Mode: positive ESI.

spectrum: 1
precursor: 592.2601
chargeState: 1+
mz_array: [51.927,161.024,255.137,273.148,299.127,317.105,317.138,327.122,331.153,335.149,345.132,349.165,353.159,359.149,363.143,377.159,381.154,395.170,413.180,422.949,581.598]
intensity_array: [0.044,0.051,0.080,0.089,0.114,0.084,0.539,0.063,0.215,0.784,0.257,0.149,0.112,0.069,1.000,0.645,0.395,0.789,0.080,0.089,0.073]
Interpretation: Ion C26H42NO14+, likely [M+NH4]+ of C26H38O14; structure open. Observed at 3.4 min.
Fragment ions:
- 161.024: C9H5O3+
- 255.137: C17H19O2+
- 273.148: C17H21O3+
- 299.127: C18H19O4+
- 317.138: C18H21O5+
- 335.149: C18H23O6+
- 349.165: C19H25O6+
- 353.159: C18H25O7+
- 381.154: C19H25O8+
- 395.170: C20H27O8+
- 413.180: C20H29O9+

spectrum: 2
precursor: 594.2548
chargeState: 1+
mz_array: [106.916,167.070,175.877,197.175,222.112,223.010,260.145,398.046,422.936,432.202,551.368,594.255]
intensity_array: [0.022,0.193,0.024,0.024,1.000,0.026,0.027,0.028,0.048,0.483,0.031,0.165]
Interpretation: Candidate ion formulas, none certain: C29H40NO12+ 0.45. Mass differences fit C6H10O5 to 432.202. Observed at 3.5 min.

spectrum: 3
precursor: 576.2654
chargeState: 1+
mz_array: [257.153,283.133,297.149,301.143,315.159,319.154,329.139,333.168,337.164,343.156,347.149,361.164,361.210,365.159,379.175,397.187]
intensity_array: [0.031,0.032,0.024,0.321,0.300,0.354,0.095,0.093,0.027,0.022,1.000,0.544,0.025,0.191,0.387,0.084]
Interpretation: Ion C26H42NO13+, likely [M+NH4]+ of C26H38O13; structure open. Observed at 3.7 min.
Fragment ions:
- 301.143: C18H21O4+
- 315.159: C19H23O4+
- 319.154: C18H23O5+
- 365.159: C19H25O7+
- 379.175: C20H27O7+
- 397.187: C20H29O8+

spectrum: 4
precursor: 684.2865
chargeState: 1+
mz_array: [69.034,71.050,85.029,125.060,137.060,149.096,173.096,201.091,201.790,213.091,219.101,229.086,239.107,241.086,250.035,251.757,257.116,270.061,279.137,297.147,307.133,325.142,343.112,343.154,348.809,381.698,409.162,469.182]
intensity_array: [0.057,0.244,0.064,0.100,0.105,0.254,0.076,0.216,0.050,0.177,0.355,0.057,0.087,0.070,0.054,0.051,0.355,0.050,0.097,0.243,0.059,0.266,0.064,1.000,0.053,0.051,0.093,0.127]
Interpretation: Ion C32H46NO15+, likely [M+NH4]+ of C32H42O15; structure open. Observed at 4.5 min.
Fragment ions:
- 69.034: C4H5O+
- 71.050: C4H7O+
- 85.029: C4H5O2+
- 125.060: C7H9O2+
- 137.060: C8H9O2+
- 149.096: C10H13O+
- 173.096: C12H13O+
- 201.091: C13H13O2+
- 213.091: C14H13O2+
- 219.101: C13H15O3+
- 229.086: C14H13O3+
- 239.107: C16H15O2+
- 241.086: C15H13O3+
- 250.035: C11H8NO6+
- 257.116: C16H17O3+
- 270.061: C11H12NO7+
- 279.137: C19H19O2+
- 307.133: C20H19O3+
- 325.142: C20H21O4+
- 343.112: C26H15O+
- 343.154: C20H23O5+
- 469.182: C18H31NO13+•

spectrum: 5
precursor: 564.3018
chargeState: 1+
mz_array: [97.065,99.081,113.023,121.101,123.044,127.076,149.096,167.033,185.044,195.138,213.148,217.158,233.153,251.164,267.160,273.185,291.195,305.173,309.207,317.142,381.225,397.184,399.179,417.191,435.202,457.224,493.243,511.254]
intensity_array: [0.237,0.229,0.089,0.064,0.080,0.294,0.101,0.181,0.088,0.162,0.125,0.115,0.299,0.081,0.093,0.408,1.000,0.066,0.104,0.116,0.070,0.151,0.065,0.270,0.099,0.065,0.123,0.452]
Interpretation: Ion formula probably C26H46NO12+. Observed at 4.8 min.
Fragment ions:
- 97.065: C6H9O+
- 99.081: C6H11O+
- 113.023: C5H5O3+
- 121.101: C9H13+
- 123.044: C7H7O2+
- 127.076: C7H11O2+
- 149.096: C10H13O+
- 167.033: C8H7O4+
- 185.044: C8H9O5+
- 195.138: C12H19O2+
- 213.148: C12H21O3+
- 217.158: C15H21O+
- 233.153: C15H21O2+
- 251.164: C15H23O3+
- 267.160: C15H23O4+
- 273.185: C18H25O2+
- 291.195: C18H27O3+
- 309.207: C18H29O4+
- 417.191: C23H29O7+
- 435.202: C23H31O8+
- 493.243: C26H37O9+
- 511.254: C26H39O10+

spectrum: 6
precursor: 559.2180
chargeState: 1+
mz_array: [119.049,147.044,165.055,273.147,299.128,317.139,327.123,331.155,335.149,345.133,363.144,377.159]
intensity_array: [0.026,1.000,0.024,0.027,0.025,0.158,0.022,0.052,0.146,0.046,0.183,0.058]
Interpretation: Ion formula probably C29H35O11+. Observed at 4.9 min.
Fragment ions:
- 147.044: C9H7O2+
- 317.139: C18H21O5+
- 331.155: C19H23O5+
- 335.149: C18H23O6+
- 345.133: C19H21O6+
- 363.144: C19H23O7+
- 377.159: C20H25O7+

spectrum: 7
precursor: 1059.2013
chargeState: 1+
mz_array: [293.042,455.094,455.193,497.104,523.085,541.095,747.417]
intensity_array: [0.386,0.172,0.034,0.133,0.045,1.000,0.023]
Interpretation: Ion formula C48H44NaO26+; adduct and structure open. Much of the strong signal is not assigned to this ion. Observed at 5.2 min.

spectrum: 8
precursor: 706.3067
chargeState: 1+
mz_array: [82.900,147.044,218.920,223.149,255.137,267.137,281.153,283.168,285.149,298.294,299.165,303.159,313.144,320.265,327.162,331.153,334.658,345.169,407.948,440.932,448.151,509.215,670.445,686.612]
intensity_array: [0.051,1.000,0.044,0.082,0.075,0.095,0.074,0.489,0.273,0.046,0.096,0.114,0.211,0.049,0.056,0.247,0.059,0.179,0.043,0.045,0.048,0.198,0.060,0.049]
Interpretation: Ion formula probably C35H48NO14+. Observed at 5.2 min.
Fragment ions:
- 147.044: C9H7O2+
- 223.149: C17H19+
- 267.137: C18H19O2+
- 281.153: C19H21O2+
- 283.168: C19H23O2+
- 285.149: C18H21O3+
- 299.165: C19H23O3+
- 303.159: C18H23O4+
- 313.144: C19H21O4+
- 331.153: C19H23O5+
- 345.169: C20H25O5+

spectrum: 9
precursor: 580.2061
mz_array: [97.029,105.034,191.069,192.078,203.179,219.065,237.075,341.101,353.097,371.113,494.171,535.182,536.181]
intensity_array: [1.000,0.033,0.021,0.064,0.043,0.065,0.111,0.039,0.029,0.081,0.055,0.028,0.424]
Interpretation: Candidate ion formulas, none certain: C31H31N3NaO7+ 0.10; C26H35N3O10P+ 0.08. Small ions: 97.029 C5H5O2+. Observed at 5.2 min.

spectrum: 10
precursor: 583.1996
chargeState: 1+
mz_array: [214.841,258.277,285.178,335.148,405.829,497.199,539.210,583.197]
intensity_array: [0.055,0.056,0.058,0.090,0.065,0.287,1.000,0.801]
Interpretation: Ion C25H36NaO14+, likely [M+Na]+ of C25H36O14; structure open. Observed at 5.3 min.
Fragment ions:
- 497.199: C22H34NaO11+
- 539.210: C24H36NaO12+
- 583.197: C25H36NaO14+ precursor

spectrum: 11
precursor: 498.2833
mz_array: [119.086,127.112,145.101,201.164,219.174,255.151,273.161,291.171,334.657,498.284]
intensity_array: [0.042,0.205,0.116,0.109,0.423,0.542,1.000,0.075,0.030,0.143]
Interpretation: Ion formula probably C22H42NO11+. What was isolated is the M+2 isotope of that ion. Observed at 5.4 min.

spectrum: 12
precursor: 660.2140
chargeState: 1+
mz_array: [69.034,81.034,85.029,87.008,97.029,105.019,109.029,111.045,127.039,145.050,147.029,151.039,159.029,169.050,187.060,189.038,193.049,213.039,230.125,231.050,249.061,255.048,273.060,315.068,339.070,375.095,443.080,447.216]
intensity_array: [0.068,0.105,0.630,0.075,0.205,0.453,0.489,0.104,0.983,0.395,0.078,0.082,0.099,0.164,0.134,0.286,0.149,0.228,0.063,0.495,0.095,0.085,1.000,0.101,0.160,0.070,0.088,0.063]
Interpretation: Ion formula probably C28H38NO17+. Observed at 5.5 min.
Candidates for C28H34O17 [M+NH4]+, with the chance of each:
- Cc1ccc(O)c(O)c1C(=O)OCC1OC(OC2OC(COC(=O)c3c(C)ccc(O)c3O)C(O)C(O)C2O)C(O)C(O)C1O 7%
- COc1cccc(C(=O)OCC2OC(OC3OC(COC(=O)c4cccc(OC)c4O)C(O)C(O)C3O)C(O)C(O)C2O)c1O 4%
- something else 89%
Fragment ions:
- 69.034: C4H5O+
- 81.034: C5H5O+
- 85.029: C4H5O2+
- 87.008: C3H3O3+
- 97.029: C5H5O2+
- 105.019: C3H5O4+
- 109.029: C6H5O2+
- 111.045: C6H7O2+
- 127.039: C6H7O3+
- 145.050: C6H9O4+
- 147.029: C5H7O5+
- 151.039: C8H7O3+
- 159.029: C6H7O5+
- 169.050: C8H9O4+
- 187.060: C8H11O5+
- 213.039: C9H9O6+
- 231.050: C9H11O7+
- 249.061: C9H13O8+
- 273.060: C11H13O8+
- 339.070: C15H15O9+
- 443.080: C18H19O13+

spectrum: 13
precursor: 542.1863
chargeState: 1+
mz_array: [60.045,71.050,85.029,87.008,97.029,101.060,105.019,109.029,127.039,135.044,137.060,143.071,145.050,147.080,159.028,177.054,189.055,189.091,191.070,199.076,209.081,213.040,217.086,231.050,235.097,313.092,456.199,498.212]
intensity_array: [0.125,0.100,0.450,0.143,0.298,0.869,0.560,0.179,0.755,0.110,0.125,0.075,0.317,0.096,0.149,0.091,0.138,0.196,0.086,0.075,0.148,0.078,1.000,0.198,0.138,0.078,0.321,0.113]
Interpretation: Ion C24H32NO13+, likely [M+NH4]+ of C24H28O13; structure open. Observed at 5.6 min.
Fragment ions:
- 71.050: C4H7O+
- 85.029: C4H5O2+
- 87.008: C3H3O3+
- 97.029: C5H5O2+
- 101.060: C5H9O2+
- 105.019: C3H5O4+
- 109.029: C6H5O2+
- 127.039: C6H7O3+
- 135.044: C8H7O2+
- 137.060: C8H9O2+
- 143.071: C7H11O3+
- 145.050: C6H9O4+
- 147.080: C10H11O+
- 159.028: C6H7O5+
- 177.054: C10H9O3+
- 189.055: C11H9O3+
- 189.091: C12H13O2+
- 191.070: C11H11O3+
- 199.076: C13H11O2+
- 209.081: C11H13O4+
- 213.040: C9H9O6+
- 217.086: C13H13O3+
- 231.050: C9H11O7+
- 235.097: C13H15O4+
- 313.092: C14H17O8+
- 456.199: C22H32O10+•

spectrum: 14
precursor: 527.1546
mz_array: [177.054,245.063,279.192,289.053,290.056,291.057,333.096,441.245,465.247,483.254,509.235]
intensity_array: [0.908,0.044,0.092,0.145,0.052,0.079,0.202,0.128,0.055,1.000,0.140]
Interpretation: Ion formula C27H27O11+; adduct and structure open. Observed at 5.6 min.

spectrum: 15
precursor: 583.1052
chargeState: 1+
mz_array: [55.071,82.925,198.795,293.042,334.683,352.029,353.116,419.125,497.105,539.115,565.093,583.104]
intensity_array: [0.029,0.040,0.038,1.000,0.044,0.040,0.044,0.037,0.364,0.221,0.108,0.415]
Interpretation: Ion formula probably C26H24NaO14+. Observed at 5.6 min.
Candidates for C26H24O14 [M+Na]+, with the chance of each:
- CC(=O)OC1C(COC(=O)CC(=O)O)OC(Oc2cc(O)c3c(=O)cc(-c4ccc(O)cc4)oc3c2)C(O)C1O 16%
- something else 84%
Fragment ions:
- 293.042: C15H10NaO5+
- 497.105: C23H22NaO11+
- 539.115: C25H24NaO12+
- 583.104: C26H24NaO14+ precursor

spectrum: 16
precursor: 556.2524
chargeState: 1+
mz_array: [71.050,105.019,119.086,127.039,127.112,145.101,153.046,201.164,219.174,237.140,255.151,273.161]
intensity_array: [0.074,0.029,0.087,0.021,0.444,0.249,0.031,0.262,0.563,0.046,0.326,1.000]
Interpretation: Candidate ion formulas, none certain: C23H43NO12P+ 0.46. Small ions: 145.101 C11H13+, 119.086 C9H11+, 71.050 C4H7O+. Observed at 5.7 min.

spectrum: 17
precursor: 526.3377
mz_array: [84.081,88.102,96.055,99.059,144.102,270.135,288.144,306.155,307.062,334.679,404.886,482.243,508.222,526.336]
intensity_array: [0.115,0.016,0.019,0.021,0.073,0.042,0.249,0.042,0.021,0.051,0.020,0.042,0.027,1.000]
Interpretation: Candidate ion formulas, none certain: C28H48NO8+ 0.30. Small ions: 144.102 C7H14NO2+, 84.081 C5H10N+. Observed at 5.7 min.

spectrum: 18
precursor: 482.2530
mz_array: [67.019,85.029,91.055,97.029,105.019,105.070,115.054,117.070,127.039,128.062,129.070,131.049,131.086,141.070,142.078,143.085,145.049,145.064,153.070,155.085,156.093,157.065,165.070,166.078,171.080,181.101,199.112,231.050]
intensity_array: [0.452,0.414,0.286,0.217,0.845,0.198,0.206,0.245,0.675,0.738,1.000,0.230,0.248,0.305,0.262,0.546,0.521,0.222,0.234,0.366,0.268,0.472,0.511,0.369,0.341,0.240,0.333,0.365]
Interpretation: Candidate ion formulas, none certain: C28H36NO6+ 0.80. If right, neutral C28H35NO6, [M+H]+. If C28H36NO6+: assigned ions: 199.112 C14H15O+, 181.101 C14H13+, 171.080 C12H11O+, 165.070 C13H9+, 157.065 C11H9O+, 155.085 C12H11+, 153.070 C12H9+, 145.064 C10H9O+, 145.049 C6H9O4+, 143.085 C11H11+, 141.070 C11H9+, 131.086 C10H11+, 131.049 C9H7O+, 129.070 C10H9+, 127.039 C6H7O3+, 117.070 C9H9+, 115.054 C9H7+, 105.070 C8H9+, 105.019 C3H5O4+, 97.029 C5H5O2+, 91.055 C7H7+, 85.029 C4H5O2+, 67.019 C4H3O+. Observed at 5.8 min.

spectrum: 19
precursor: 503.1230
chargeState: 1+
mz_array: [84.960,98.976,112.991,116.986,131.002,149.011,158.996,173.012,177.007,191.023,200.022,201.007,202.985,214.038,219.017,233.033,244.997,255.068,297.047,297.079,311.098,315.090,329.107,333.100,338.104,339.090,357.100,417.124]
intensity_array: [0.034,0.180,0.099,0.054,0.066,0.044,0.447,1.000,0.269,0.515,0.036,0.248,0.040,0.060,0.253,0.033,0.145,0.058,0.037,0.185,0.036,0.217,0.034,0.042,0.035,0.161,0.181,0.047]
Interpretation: Candidate ion formulas, none certain: C22H23N4O8S+ 0.08. Observed at 5.8 min.

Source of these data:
Source: Matricaria chamomilla var. recutita
Instrument: Orbitrap Fusion
Sample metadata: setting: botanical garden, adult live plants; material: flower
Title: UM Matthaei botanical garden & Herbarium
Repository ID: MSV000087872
